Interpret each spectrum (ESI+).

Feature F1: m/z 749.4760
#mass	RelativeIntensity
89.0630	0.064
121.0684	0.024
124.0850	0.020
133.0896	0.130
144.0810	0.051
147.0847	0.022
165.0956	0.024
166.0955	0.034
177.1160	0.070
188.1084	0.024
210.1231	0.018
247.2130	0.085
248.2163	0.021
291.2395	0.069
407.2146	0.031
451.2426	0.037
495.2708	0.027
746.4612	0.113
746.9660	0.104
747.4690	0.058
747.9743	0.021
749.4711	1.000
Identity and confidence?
Low-mass fragments fit 144.0810 C10H10N+. Elutes at 7.0 min.

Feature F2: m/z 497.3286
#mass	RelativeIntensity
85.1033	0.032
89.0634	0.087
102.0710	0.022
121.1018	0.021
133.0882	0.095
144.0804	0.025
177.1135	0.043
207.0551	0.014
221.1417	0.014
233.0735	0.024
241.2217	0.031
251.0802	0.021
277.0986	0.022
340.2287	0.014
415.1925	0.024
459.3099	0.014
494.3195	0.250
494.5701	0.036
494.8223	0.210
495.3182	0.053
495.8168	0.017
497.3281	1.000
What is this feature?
Low-mass fragments fit 144.0804 C10H10N+, 121.1018 C9H13+. Elutes at 7.3 min.

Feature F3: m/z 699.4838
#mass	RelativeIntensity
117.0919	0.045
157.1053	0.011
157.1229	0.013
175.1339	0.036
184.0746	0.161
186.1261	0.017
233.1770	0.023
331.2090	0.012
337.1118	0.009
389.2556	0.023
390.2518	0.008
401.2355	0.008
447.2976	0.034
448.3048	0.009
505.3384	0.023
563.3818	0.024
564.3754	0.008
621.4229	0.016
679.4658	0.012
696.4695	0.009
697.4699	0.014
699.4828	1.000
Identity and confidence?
Low-mass fragments fit 157.1229 C9H17O2+, 117.0919 C6H13O2+. Elutes at 9.0 min.

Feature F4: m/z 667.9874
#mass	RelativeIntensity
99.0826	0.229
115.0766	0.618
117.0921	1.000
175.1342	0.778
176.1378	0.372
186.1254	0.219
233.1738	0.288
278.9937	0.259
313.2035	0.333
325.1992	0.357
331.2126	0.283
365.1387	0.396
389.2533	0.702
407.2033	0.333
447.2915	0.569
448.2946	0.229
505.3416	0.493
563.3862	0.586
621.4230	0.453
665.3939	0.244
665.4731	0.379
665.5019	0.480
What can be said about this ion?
Low-mass fragments fit 117.0921 C6H13O2+, 115.0766 C6H11O2+. Elutes at 8.9 min.

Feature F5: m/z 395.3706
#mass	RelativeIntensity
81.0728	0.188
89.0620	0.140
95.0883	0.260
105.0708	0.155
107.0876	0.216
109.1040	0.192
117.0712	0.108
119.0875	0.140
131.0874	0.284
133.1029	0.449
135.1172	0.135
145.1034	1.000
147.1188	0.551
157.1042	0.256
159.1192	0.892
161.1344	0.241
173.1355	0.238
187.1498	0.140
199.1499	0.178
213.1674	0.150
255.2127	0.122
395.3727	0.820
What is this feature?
Low-mass fragments fit 135.1172 C10H15+, 105.0708 C8H9+. Elutes at 7.8 min.

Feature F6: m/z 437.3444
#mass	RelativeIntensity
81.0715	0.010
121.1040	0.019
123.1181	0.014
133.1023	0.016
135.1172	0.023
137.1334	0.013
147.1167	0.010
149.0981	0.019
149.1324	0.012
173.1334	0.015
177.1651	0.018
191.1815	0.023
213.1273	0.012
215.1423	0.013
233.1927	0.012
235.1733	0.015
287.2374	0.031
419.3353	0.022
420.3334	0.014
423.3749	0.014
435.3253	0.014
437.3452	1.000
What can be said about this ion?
Neutral losses: H2O to 419.3353. Low-mass fragments fit 173.1334 C13H17+, 149.1324 C11H17+, 147.1167 C11H15+, 137.1334 C10H17+, 135.1172 C10H15+, 133.1023 C10H13+, 123.1181 C9H15+. Elutes at 8.9 min.

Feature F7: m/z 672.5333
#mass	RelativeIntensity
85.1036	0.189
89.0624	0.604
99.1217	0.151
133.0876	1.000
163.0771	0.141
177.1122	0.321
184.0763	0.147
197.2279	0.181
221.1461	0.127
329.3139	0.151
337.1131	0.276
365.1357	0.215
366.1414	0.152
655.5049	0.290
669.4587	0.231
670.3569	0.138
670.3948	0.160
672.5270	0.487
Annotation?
Tentative composition C38H74NO8+. A better scan would help confirm this. Elutes at 8.1 min.

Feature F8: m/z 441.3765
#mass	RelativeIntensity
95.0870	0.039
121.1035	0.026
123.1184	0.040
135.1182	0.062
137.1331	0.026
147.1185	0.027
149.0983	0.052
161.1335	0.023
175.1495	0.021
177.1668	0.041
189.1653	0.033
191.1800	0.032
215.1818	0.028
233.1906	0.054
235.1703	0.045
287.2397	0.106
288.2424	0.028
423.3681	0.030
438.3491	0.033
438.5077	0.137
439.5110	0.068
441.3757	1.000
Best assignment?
Neutral losses: H2O to 423.3681. Low-mass fragments fit 161.1335 C12H17+, 137.1331 C10H17+. Elutes at 9.0 min.

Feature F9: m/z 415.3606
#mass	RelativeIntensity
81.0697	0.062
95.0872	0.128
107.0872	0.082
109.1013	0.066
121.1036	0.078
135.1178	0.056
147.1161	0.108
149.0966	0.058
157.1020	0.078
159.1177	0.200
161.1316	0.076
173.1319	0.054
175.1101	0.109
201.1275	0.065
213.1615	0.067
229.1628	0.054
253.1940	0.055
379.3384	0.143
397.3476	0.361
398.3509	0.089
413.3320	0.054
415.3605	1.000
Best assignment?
Low-mass fragments fit 159.1177 C12H15+, 157.1020 C12H13+, 135.1178 C10H15+, 109.1013 C8H13+, 81.0697 C6H9+. Elutes at 9.2 min.

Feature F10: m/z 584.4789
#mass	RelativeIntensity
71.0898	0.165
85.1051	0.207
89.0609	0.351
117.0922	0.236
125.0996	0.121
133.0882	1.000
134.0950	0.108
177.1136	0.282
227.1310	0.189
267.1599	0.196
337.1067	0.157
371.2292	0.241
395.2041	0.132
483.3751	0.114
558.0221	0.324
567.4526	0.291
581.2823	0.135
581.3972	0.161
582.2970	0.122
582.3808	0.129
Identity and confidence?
Neutral losses: NH3 to 567.4526. Low-mass fragments fit 117.0922 C6H13O2+, 89.0609 C4H9O2+. Possible markers: 89.0609 (polyethylene glycol unit). Elutes at 8.1 min.

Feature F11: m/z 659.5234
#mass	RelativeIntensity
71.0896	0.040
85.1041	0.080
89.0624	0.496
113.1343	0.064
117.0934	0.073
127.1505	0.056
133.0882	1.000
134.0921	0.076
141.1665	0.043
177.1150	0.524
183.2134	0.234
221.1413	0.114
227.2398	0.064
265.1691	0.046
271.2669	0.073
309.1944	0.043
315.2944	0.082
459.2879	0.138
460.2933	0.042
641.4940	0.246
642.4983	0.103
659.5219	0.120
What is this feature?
Tentative composition C39H72NaO6+. This spectrum alone may not be enough to confirm it. Some main peaks are unassigned, so the spectrum may be mixed. Elutes at 7.6 min.

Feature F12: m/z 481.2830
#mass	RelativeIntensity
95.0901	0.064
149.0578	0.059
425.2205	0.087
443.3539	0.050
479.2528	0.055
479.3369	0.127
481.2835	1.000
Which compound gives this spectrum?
Tentative composition C32H37N2O2+. A better scan would help confirm this. Elutes at 8.2 min.

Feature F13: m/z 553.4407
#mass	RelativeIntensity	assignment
71.0891	0.094
85.1038	0.174
87.0476	0.061
89.0623	0.764
90.0672	0.049
99.1217	0.051
104.1095	0.077
107.0732	0.050
113.1336	0.046	C8H17+
117.0930	0.067
127.1506	0.059
131.0720	0.050
133.0879	1.000
177.1152	0.384	C11H15NO+•
183.2133	0.044
184.0757	0.298	C12H10NO+
221.1430	0.068
277.0978	0.044
296.1958	0.041
340.2263	0.040
371.2350	0.148
551.3641	0.160
What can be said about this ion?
Tentative composition C28H61N2O8+. Another ion of the same compound would help confirm this. Elutes at 7.3 min.

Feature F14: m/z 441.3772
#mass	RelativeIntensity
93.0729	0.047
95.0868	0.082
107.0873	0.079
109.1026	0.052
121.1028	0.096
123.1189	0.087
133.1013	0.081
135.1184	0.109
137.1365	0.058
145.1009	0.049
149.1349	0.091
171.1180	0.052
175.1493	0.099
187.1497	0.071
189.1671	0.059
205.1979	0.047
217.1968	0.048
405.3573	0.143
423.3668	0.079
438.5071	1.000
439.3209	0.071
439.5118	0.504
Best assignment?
Neutral losses: 2 H2O to 405.3573. Low-mass fragments fit 171.1180 C13H15+, 133.1013 C10H13+, 95.0868 C7H11+. Elutes at 8.4 min.

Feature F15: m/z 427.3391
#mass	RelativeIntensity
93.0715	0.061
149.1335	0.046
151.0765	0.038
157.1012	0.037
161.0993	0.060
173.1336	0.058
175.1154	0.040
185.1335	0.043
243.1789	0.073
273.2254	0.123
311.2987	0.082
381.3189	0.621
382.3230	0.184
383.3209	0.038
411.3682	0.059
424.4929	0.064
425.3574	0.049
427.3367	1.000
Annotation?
Low-mass fragments fit 173.1336 C13H17+, 157.1012 C12H13+, 151.0765 C9H11O2+, 149.1335 C11H17+. Elutes at 8.0 min.

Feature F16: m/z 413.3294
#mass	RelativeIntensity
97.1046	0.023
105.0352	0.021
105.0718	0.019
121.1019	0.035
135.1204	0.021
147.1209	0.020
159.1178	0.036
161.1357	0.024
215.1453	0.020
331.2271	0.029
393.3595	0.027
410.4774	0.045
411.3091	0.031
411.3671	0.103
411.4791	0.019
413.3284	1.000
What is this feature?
Low-mass fragments fit 159.1178 C12H15+, 121.1019 C9H13+. Elutes at 8.0 min.

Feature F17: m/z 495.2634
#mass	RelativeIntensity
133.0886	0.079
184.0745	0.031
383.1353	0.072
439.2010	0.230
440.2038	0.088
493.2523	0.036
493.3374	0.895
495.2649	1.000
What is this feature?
The ion is C30H40O4P+. A better scan would help confirm this. Elutes at 8.1 min.

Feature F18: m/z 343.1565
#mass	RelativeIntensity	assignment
105.0343	0.883	C7H5O+
106.0373	0.070
163.0759	1.000	C10H11O2+
164.0804	0.128
341.2676	0.038
What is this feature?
Tentatively Di(propylene glycol) dibenzoate, CC(COCC(C)OC(=O)c1ccccc1)OC(=O)c1ccccc1 (C20H22O5, [M+H]+). Class: Benzene and substituted derivatives. Elutes at 9.1 min.
Candidates for C20H22O5 [M+H]+, with the chance of each: 61% Di(propylene glycol) dibenzoate, CC(COCC(C)OC(=O)c1ccccc1)OC(=O)c1ccccc1 | 11% 2-(2-benzoyloxypropoxy)propyl benzoate, CC(COC(=O)c1ccccc1)OCC(C)OC(=O)c1ccccc1 | 10% 3-(3-benzoyloxypropoxy)propyl benzoate, O=C(OCCCOCCCOC(=O)c1ccccc1)c1ccccc1 | 9% 2-(1-benzoyloxypropan-2-yloxy)propyl benzoate, CC(COC(=O)c1ccccc1)OC(C)COC(=O)c1ccccc1 | 9% none of these

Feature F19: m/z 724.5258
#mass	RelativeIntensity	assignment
99.0835	0.208
115.0778	0.137
117.0929	0.392
157.1037	0.220
175.1341	0.237	C9H19O3+
186.1242	0.241
233.1743	0.174	C12H25O4+
279.2703	0.124	C19H35O+
361.2755	1.000	C23H37O3+
362.2786	0.188
364.2632	0.154
389.2556	0.287
409.2699	0.203	C20H42O6P+
438.2948	0.279	C21H45NO6P+
447.2949	0.406
467.3109	0.185	C23H48O7P+
496.3299	0.140
505.3358	0.318
554.3762	0.141	C31H55O6P+•
563.3762	0.236	C32H54NO5P+•
621.4254	0.321	C36H62O6P+
679.4652	0.186	C39H68O7P+ (loss of C2H7N)
What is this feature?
Ion C41H75NO7P+, likely [M+H]+ of C41H74NO7P; structure open. Class: Glycerophospholipids. A better scan would help confirm this. Elutes at 9.2 min.

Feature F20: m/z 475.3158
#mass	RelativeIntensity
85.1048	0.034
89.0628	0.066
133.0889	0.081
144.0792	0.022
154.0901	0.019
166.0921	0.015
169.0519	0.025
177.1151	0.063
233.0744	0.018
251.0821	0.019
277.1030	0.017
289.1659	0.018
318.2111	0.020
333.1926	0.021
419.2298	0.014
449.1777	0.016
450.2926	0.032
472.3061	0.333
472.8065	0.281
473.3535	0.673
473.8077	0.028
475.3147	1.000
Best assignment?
Tentative composition C27H43N2O5+. This spectrum alone may not be enough to confirm it. Some main peaks are unassigned, so the spectrum may be mixed. Elutes at 7.2 min.

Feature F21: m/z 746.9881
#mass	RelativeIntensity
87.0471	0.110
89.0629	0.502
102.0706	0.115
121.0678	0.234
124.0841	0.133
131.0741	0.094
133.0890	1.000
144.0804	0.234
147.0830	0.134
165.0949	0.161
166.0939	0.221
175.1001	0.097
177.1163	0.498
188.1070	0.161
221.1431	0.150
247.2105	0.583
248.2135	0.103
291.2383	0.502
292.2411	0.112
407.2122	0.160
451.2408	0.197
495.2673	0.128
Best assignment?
Low-mass fragments fit 144.0804 C10H10N+. Elutes at 6.9 min.

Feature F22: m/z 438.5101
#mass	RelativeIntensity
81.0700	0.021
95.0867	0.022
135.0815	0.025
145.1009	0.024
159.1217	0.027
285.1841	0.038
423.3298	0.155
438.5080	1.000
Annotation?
Low-mass fragments fit 145.1009 C11H13+, 135.0815 C9H11O+, 95.0867 C7H11+, 81.0700 C6H9+. Elutes at 8.2 min.

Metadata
Sample origin: Homo sapiens
Mass spectrometer: maXis
Preparation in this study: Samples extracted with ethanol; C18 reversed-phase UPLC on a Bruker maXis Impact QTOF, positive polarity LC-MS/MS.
Material: oral cavity swab
Clinical group: healthy late preterm infant
Method: C18 RP-UPLC maXis Impact positive mode
Keywords: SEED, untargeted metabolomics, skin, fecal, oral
